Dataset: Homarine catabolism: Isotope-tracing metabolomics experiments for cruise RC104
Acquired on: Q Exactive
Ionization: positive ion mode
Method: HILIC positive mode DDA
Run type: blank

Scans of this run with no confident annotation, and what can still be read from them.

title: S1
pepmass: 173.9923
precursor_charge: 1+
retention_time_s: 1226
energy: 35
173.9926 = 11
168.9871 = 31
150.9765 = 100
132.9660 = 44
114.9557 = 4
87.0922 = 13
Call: Likely inorganic or metal-containing ion. Estimated probability 0.80.

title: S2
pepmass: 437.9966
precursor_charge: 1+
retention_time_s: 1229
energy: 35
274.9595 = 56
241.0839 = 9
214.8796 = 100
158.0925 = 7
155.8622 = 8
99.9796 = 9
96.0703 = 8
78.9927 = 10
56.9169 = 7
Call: Likely inorganic or metal-containing ion. Estimated probability 0.65.

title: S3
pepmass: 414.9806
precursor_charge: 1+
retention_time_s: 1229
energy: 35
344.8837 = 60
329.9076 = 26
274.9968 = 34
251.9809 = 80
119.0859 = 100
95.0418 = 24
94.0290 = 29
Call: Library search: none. Formula: undetermined.

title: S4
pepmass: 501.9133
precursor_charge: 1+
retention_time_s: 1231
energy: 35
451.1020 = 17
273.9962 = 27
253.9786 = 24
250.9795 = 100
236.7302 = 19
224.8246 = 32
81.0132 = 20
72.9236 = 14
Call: Likely inorganic or metal-containing ion. Estimated probability 0.65.

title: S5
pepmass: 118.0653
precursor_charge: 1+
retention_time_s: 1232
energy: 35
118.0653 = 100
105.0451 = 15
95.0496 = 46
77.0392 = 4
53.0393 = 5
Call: Ion formula probably C8H8N+.

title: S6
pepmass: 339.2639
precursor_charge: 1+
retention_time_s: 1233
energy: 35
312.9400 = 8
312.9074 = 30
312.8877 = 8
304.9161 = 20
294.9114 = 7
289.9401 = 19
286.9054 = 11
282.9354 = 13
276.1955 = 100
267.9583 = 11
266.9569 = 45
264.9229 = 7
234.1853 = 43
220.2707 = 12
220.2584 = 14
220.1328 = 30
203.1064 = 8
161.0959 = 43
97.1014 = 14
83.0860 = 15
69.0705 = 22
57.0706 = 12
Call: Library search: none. Formula: undetermined.

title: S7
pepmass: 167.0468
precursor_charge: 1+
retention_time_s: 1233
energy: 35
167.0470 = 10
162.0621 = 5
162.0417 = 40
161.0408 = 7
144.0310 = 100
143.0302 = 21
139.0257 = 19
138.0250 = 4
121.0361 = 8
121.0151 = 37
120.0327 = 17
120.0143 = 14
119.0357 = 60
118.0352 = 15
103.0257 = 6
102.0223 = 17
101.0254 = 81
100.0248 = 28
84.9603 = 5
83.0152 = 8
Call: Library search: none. Formula: undetermined. The spectrum may be mixed.

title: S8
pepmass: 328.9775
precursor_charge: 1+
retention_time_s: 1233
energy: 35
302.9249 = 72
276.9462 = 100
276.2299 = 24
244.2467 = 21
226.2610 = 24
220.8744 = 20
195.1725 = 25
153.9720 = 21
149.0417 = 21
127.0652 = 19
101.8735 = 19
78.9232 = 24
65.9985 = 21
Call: Likely inorganic or metal-containing ion. A better scan would help confirm this. Estimated probability 0.78.

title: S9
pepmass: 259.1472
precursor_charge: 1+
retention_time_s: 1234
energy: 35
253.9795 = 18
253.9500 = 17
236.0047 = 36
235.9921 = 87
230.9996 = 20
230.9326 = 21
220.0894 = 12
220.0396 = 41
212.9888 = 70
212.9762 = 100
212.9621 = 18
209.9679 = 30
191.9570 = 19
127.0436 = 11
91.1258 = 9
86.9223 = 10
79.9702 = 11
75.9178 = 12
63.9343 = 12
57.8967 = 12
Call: Likely inorganic or metal-containing ion. A better scan would help confirm this. Estimated probability 0.78.

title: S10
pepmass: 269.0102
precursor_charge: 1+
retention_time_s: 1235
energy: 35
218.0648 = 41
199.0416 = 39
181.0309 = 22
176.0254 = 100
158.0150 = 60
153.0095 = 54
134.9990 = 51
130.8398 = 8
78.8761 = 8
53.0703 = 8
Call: Likely metal adduct ion. Estimated probability 0.51.

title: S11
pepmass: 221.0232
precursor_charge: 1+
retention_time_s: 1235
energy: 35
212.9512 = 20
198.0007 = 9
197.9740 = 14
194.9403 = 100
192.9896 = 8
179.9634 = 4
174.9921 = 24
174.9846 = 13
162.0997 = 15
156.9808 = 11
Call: Likely inorganic or metal-containing ion. Estimated probability 0.80.

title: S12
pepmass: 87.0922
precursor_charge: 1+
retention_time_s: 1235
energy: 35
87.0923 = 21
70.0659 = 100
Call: Likely formula C4H10N2 ([M+H]+, ion C4H11N2+). Estimated probability 0.87.
Annotated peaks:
m/z 70.0659 C4H8N+
m/z 87.0923 C4H11N2+ (precursor)

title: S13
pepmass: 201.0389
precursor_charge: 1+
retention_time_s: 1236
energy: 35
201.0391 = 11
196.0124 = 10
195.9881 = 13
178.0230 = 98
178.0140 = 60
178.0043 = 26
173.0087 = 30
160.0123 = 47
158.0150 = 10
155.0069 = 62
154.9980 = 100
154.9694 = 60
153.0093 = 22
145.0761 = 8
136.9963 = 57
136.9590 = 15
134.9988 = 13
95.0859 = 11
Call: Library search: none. Formula: undetermined. Losses from the precursor: C2H4 to 173.0087, C2H6O to 154.9980.

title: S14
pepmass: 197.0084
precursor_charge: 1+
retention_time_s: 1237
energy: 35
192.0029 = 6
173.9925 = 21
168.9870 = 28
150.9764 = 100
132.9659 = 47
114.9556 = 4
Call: Likely inorganic or metal-containing ion. Estimated probability 0.80.

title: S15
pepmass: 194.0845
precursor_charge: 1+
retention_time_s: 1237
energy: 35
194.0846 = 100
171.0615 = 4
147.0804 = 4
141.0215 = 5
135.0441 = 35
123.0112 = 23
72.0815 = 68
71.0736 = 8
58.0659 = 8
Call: Ion formula probably C7H16NO3S+. Estimated probability 0.77.
Annotated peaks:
m/z 58.0659 C3H8N+
m/z 72.0815 C4H10N+
m/z 123.0112 C3H7O3S+
m/z 194.0846 C7H16NO3S+ (precursor)

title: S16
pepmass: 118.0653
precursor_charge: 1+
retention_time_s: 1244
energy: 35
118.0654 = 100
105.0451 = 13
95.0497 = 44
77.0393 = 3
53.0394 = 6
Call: Ion formula probably C8H8N+.

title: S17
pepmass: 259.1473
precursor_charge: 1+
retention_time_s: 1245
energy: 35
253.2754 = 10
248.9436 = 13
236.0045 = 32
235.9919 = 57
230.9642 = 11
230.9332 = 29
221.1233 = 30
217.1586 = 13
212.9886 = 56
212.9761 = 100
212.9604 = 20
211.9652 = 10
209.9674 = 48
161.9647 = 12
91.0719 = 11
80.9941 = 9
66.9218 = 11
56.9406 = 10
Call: Likely inorganic or metal-containing ion. A better scan would help confirm this. Estimated probability 0.78.

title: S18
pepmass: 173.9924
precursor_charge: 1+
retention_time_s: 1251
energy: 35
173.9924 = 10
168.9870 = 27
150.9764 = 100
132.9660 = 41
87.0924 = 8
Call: Likely inorganic or metal-containing ion. Estimated probability 0.80.

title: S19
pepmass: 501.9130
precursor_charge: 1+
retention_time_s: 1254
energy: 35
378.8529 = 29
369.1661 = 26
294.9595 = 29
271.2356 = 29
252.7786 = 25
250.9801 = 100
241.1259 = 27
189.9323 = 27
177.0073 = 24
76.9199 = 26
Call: Likely inorganic or metal-containing ion. Estimated probability 0.65.

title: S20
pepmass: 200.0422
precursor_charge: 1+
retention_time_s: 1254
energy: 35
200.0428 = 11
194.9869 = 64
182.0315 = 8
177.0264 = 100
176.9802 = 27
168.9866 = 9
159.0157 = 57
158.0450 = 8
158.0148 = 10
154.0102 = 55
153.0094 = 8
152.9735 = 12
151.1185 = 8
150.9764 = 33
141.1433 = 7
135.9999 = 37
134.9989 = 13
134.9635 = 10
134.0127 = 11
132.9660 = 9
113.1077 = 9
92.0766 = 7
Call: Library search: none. Formula: undetermined.

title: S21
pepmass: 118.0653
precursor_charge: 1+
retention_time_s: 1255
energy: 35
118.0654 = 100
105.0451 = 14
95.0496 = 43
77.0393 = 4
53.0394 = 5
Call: Ion formula probably C8H8N+.

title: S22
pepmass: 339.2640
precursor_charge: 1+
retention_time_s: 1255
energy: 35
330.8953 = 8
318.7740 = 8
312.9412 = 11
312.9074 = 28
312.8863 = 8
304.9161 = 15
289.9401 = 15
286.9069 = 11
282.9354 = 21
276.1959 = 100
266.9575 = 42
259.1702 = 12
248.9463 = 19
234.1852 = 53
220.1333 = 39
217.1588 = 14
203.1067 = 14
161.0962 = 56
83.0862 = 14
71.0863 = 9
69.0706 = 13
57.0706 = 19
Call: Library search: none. Formula candidates: C19H35N2O3+ (score 0.35, explains 34%).
